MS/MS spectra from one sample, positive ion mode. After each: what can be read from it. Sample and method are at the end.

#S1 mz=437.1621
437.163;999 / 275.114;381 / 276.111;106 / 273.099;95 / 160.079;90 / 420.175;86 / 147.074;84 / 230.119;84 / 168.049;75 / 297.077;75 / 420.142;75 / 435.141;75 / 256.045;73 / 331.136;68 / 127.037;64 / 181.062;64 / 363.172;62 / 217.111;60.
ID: Composition C16H30NaO12+; not identified further. This ion alone may not settle the call. Retention 78 s.

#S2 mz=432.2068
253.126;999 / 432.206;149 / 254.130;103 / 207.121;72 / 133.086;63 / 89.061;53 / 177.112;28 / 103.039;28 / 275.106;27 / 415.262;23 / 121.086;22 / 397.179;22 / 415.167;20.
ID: Ion C16H34NO12+, likely [M+NH4]+ of C16H30O12; structure open. (p = 0.85). Retention 80 s.
Peak formulas, by exact mass: 133.086 C6H13O3+; 207.121 C9H19O5+; 253.126 C10H21O7+; 432.206 C16H34NO12+ (precursor)

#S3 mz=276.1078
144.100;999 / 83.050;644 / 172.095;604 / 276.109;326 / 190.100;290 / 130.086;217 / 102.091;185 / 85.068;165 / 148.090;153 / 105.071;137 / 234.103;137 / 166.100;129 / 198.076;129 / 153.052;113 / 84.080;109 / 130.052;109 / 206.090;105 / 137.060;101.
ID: Tentative composition C11H18NO7+. This scan alone may not settle the call. (p = 0.83). Retention 80 s.
Peak formulas, by exact mass: 83.050 C5H7O+; 84.080 C5H10N+; 102.091 C5H12NO+; 105.071 C8H9+; 130.086 C6H12NO2+; 137.060 C8H9O2+; 144.100 C7H14NO2+; 172.095 C8H14NO3+; 198.076 C9H12NO4+ (C2H6O3 lost); 276.109 C11H18NO7+ (precursor)

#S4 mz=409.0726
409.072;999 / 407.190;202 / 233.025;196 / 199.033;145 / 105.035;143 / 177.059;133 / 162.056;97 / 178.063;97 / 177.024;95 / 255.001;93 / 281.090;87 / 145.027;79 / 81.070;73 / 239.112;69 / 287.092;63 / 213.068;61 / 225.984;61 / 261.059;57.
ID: Tentative composition C16H18NaO11+. This scan alone may not settle the call. Retention 81 s.

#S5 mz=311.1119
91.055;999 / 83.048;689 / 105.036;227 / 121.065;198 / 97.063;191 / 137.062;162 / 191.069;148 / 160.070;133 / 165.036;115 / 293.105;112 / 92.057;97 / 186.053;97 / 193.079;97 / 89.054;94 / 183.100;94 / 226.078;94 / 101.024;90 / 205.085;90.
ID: Tentative composition C15H19O7+. (p = 0.60). Retention 82 s.
Peak formulas, by exact mass: 83.048 C5H7O+; 91.055 C7H7+; 97.063 C6H9O+; 101.024 C4H5O3+; 121.065 C8H9O+; 183.100 C10H15O3+; 191.069 C11H11O3+; 205.085 C12H13O3+

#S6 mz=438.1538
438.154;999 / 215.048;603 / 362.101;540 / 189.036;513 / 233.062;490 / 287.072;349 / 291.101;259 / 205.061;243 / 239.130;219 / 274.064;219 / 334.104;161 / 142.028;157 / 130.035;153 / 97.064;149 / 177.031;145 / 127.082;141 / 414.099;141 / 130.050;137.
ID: Tentative formulas, best first: C16H28N3O9S+ (92% of fragment height). Retention 83 s.

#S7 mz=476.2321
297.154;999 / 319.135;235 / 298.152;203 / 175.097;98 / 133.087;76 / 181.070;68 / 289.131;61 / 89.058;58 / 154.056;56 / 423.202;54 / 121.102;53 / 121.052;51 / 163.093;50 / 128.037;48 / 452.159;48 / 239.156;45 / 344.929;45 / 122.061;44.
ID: Tentative composition C18H38NO13+. This scan alone may not settle the call. (p = 0.70). Retention 85 s.
Peak formulas, by exact mass: 89.058 C4H9O2+; 121.102 C9H13+; 133.087 C6H13O3+; 175.097 C8H15O4+; 181.070 C6H13O6+; 297.154 C12H25O8+

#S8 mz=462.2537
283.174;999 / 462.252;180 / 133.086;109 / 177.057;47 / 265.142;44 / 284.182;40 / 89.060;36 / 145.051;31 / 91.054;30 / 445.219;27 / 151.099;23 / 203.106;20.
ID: Ion C18H40NO12+, likely [M+NH4]+ of C18H36O12; structure open. Class: Organooxygen compounds. This scan alone may not settle the call. (p = 0.92). Retention 86 s.
Peak formulas, by exact mass: 133.086 C6H13O3+; 283.174 C12H27O7+; 284.182 C15H26NO4+; 462.252 C18H40NO12+ (precursor)
Structure candidates for C18H36O12 [M+NH4]+, most likely first: OCCOCCOCCOCCOCCOCCOC1OC(CO)C(O)C(O)C1O (in silico): 0.18; none of these: 0.82

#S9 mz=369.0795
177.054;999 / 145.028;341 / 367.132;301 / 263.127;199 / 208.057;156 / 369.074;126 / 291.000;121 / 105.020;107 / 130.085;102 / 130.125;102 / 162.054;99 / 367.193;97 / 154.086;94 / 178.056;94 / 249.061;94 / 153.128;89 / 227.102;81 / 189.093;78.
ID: Ion C16H17O10+, likely [M+H]+ of C16H16O10; structure open. This scan alone may not settle the call. (p = 0.71). Retention 87 s.
Peak formulas, by exact mass: 145.028 C9H5O2+; 177.054 C10H9O3+; 249.061 C9H13O8+

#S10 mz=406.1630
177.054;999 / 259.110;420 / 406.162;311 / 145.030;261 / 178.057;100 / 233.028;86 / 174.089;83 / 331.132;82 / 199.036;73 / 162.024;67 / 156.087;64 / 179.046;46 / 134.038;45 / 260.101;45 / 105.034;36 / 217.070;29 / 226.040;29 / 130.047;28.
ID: Composition C24H24NO5+; not identified further. This scan alone may not settle the call. (p = 0.91). Retention 90 s.
Peak formulas, by exact mass: 174.089 C11H12NO+; 177.054 C10H9O3+; 259.110 C19H15O+; 331.132 C22H19O3+ (C2H5NO2 lost); 406.162 C24H24NO5+ (precursor)

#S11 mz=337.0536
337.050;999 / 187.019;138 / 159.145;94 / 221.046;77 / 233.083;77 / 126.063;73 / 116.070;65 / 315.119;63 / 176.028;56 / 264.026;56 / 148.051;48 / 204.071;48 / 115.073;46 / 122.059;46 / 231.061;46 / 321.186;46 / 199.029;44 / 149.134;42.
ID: Composition C13H14NaO9+; not identified further. This ion alone may not settle the call. Retention 92 s.

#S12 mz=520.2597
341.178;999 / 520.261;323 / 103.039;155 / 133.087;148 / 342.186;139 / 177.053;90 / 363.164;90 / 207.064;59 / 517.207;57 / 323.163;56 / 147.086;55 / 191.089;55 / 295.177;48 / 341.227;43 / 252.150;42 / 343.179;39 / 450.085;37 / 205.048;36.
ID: Tentative composition C20H42NO14+. This scan alone may not settle the call. (p = 0.73). Retention 94 s.
Peak formulas, by exact mass: 103.039 C4H7O3+; 133.087 C6H13O3+; 177.053 C10H9O3+; 207.064 C11H11O4+; 341.178 C14H29O9+; 520.261 C20H42NO14+ (precursor)
Structure candidates for C20H38O14 [M+NH4]+, most likely first: O=C(O)COCCOCCOCCOCCOCCOCCOC1OC(CO)C(O)C(O)C1O (in silico): 0.10; none of these: 0.90

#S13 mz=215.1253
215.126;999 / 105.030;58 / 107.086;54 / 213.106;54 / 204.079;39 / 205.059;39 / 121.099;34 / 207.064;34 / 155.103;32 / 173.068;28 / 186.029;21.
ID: Composition C9H20NaO4+; not identified further. This ion alone may not settle the call. Retention 96 s.

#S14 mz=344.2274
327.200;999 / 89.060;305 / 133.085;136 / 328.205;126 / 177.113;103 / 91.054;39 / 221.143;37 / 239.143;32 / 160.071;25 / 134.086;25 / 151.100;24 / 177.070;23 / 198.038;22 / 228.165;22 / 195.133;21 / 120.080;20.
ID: [M+NH4]+ of C14H30O8, probably heptaethylene glycol, OCCOCCOCCOCCOCCOCCOCCO. Class: Organooxygen compounds. (p = 0.84). Retention 98 s.
Peak formulas, by exact mass: 89.060 C4H9O2+ from *CCOCCO; 133.085 C6H13O3+ from *CCOCCOCCO; 177.113 C8H17O4+ from *CCOCCOCCOCCO; 327.200 C14H31O8+ (NH3 lost)
Structure candidates for C14H30O8 [M+NH4]+, most likely first: heptaethylene glycol, OCCOCCOCCOCCOCCOCCOCCO: 0.84; none of these: 0.16

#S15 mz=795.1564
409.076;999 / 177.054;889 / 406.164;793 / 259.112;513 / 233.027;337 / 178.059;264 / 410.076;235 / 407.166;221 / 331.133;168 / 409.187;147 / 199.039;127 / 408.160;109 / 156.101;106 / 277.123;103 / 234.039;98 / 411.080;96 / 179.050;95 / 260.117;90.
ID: Tentatively O-Feruloylgalactaric acid, COc1cc(C=CC(=O)OC(C(=O)O)C(O)C(O)C(O)C(=O)O)ccc1O (C16H18O11, [2M+Na]+). This ion alone may not settle the call. (p = 0.63). Retention 99 s.
Peak formulas, by exact mass: 177.054 C10H9O3+; 179.050 C13H7O+; 199.039 C12H7O3+; 409.187 C21H29O8+

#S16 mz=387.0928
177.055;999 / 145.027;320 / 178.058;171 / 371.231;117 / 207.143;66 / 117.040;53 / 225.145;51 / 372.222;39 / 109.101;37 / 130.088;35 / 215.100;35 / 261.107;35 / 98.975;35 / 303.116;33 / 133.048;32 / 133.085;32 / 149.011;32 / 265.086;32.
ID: Ion C16H19O11+, likely [M+H]+ of C16H18O11; structure open. This scan alone may not settle the call. (p = 0.92). Retention 102 s.
Peak formulas, by exact mass: 145.027 C9H5O2+; 177.055 C10H9O3+
Structure candidates for C16H18O11 [M+H]+, most likely first: O-Feruloylgalactaric acid, COc1cc(C=CC(=O)OC(C(=O)O)C(O)C(O)C(O)C(=O)O)ccc1O: 0.26; none of these: 0.74

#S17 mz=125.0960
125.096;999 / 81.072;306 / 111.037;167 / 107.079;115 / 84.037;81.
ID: Tentative composition C8H13O+. May be an in-source fragment. Retention 104 s.

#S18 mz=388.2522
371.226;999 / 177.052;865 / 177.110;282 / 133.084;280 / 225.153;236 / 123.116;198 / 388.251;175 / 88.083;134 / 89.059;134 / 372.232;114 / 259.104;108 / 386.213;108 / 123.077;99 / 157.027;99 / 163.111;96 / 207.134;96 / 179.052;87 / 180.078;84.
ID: Tentative composition C16H38NO9+. This ion alone may not settle the call. Retention 106 s.

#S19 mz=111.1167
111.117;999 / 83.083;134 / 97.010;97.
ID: Composition C8H15+; not identified further. This scan alone may not settle the call. Retention 108 s.

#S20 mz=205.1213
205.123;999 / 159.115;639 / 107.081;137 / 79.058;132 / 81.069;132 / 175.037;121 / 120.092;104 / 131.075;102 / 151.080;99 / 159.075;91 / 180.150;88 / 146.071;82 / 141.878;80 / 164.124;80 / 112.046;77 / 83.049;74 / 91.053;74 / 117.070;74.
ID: Tentative composition C13H17O2+. Retention 108 s.

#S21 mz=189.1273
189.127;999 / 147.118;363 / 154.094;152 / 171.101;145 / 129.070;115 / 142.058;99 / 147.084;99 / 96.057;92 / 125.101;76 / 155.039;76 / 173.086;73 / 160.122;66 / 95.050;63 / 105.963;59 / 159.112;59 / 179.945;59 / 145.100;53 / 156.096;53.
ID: Tentative composition C13H17O+. This scan alone may not settle the call. Retention 109 s.

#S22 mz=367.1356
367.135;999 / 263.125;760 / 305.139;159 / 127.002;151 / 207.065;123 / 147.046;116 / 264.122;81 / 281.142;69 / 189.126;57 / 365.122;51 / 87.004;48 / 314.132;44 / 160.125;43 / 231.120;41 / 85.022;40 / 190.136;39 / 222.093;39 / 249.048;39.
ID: Tentative composition C16H24NaO8+. This scan alone may not settle the call. (p = 0.73). Retention 109 s.
Peak formulas, by exact mass: 87.004 CH4NaO3+; 127.002 C5H3O4+; 207.065 C11H11O4+; 367.135 C16H24NaO8+ (precursor)

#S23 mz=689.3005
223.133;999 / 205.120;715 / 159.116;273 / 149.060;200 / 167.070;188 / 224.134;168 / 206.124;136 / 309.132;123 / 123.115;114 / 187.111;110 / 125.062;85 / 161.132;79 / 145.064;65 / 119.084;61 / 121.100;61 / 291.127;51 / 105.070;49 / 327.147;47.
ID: Tentative composition C32H49O16+. (p = 0.62). Retention 109 s.
Peak formulas, by exact mass: 105.070 C8H9+; 119.084 C9H11+; 121.100 C9H13+; 123.115 C9H15+; 145.064 C10H9O+; 149.060 C9H9O2+; 159.116 C12H15+; 161.132 C12H17+; 167.070 C9H11O3+; 187.111 C13H15O+; 205.120 C13H17O2+; 223.133 C13H19O3+; 309.132 C16H21O6+

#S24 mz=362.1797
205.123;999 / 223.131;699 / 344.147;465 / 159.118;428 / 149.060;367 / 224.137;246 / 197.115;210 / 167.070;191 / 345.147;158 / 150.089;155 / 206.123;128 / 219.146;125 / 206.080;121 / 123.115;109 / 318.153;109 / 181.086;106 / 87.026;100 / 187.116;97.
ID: Ion C16H28NO8+, likely [M+NH4]+ of C16H24O8; structure open. This scan alone may not settle the call. (p = 0.81). Retention 111 s.
Peak formulas, by exact mass: 123.115 C9H15+; 149.060 C9H9O2+; 159.118 C12H15+; 167.070 C9H11O3+; 181.086 C10H13O3+; 197.115 C11H17O3+; 205.123 C13H17O2+; 223.131 C13H19O3+; 318.153 C14H24NO7+ (C2H4O lost)

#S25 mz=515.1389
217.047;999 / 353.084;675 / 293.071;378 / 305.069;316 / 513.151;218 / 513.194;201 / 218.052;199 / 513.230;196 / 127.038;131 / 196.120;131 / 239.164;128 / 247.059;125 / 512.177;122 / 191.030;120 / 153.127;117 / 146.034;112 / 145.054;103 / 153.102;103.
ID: Composition C22H27O14+; not identified further. This scan alone may not settle the call. (p = 0.91). Retention 112 s.
Peak formulas, by exact mass: 127.038 C6H7O3+; 153.127 C10H17O+; 217.047 C12H9O4+; 239.164 C14H23O3+; 247.059 C13H11O5+; 293.071 C7H17O12+; 305.069 C8H17O12+; 353.084 C16H17O9+

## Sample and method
Source: Citrus sinensis
Acquired on: maXis 4G
Run details: material: leaf; extract: ethanol (100%)
Dataset: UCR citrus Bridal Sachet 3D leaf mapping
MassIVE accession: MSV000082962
